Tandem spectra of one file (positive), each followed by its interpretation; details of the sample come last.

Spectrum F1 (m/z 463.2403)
283.174	56	C12H27O7+
281.159	53	C12H25O7+
211.080	34
208.066	19
189.130	33	C13H17O+
173.062	25	C11H9O2+
147.082	21	C10H11O+
131.052	26
126.024	42
107.051	100	C7H7O+
Best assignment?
Likely OCC1OC(OC(CCCCc2ccc(O)cc2)CCc2ccc(O)cc2)C(O)C(O)C1O or a close isomer (C25H34O8, [M+H]+). A better scan would help confirm this. Eluted at 4.1 min.

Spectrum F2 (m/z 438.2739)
299.243	40	C18H35OS+
282.234	23
281.232	100	C18H33S+
213.167	33
185.136	22	C11H21S+
159.119	41	C12H15+
157.105	34	C9H17S+
147.120	29	C8H19S+
145.104	32	C8H17S+
133.104	37	C7H17S+
Which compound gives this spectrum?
Ion formula probably C24H40NO4S+. A better scan would help confirm this. Eluted at 4.1 min.

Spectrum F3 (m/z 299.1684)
225.094	11	C15H13O2+ (C4H10O lost)
212.083	9
211.079	48	C14H11O2+ (C5H12O lost)
199.079	15
197.063	13
183.083	7	C13H11O+
147.084	5
133.068	5
123.046	51	C7H7O2+
107.051	100	C7H7O+
What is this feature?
Ion formula probably C19H23O3+. Eluted at 4.1 min.
Candidates for C19H22O3 [M+H]+, with the chance of each: Acerogenin B, Oc1ccc2cc1Oc1ccc(cc1)CCCCC(O)CC2: 0.19; acerogenin A, Oc1ccc2cc1Oc1ccc(cc1)CCC(O)CCCC2: 0.06; other: 0.75

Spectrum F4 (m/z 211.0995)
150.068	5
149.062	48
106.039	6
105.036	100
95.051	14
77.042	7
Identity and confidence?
Ion formula probably C11H15O4+. A better scan would help confirm this. Some main peaks are unassigned, so the spectrum may be mixed. Eluted at 4.2 min.

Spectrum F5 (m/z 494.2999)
494.299	17	C27H44NO5S+ precursor
416.349	3
415.346	32
414.342	100	C27H44NO2+ (SO3 lost)
397.335	18
396.331	52	C27H42NO+ (H2O4S lost)
126.024	7	C2H8NO3S+
What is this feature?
C27H44NO5S+; most likely C27H43NO5S as [M+H]+. No structure assigned. Eluted at 4.2 min.

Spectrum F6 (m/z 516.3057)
480.284	34	C26H42NO5S+ (2 H2O lost)
463.278	15
462.272	43	C26H40NO4S+ (3 H2O lost)
355.268	42
337.258	49
319.247	19
208.067	15	C7H14NO4S+ (*C(C)CCC(=O)NCCS(=O)(=O)O)
161.134	20	C12H17+
159.120	26
126.024	100	C2H8NO3S+
Annotation?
Likely taurohyocholic acid, CC(CCC(=O)NCCS(=O)(=O)O)C1CCC2C3C(O)C(O)C4CC(O)CCC4(C)C3CCC12C (C26H45NO7S, [M+H]+). Likely class: Steroids and steroid derivatives. Eluted at 4.2 min.
Candidates for C26H45NO7S [M+H]+, with the chance of each: taurohyocholic acid, CC(CCC(=O)NCCS(=O)(=O)O)C1CCC2C3C(O)C(O)C4CC(O)CCC4(C)C3CCC12C: 0.74; other: 0.26

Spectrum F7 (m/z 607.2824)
307.106	9	C12H19O9+
289.091	8	C12H17O8+
187.062	8	C8H11O5+
163.063	25
145.052	100	C6H9O4+
127.041	82	C6H7O3+
107.051	12	C7H7O+
103.041	52
99.046	11	C5H7O2+
85.031	20	C4H5O2+
What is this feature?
C31H43O12+; most likely C31H42O12 as [M+H]+. No structure assigned. A better scan would help confirm this. Eluted at 4.3 min.
Candidates for C31H42O12 [M+H]+, with the chance of each: CC(O)(CC(=O)O)CC(=O)OCC1OC(OC(CCCCc2ccc(O)cc2)CCc2ccc(O)cc2)C(O)C(O)C1O (in silico): 0.11; other: 0.89

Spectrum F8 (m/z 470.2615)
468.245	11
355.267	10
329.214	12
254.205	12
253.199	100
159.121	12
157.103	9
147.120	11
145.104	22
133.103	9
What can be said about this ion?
Candidate ion formulas, none certain: C24H40NO6S+ (score 0.11, explains 84%). Eluted at 4.3 min.

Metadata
Source: Homo sapiens
Mass spectrometer: maXis
Preparation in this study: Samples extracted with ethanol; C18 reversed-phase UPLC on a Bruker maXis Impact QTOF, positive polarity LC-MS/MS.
This injection: material: feces; clinical group: healthy late preterm infant; method: C18 RP-UPLC maXis Impact positive mode
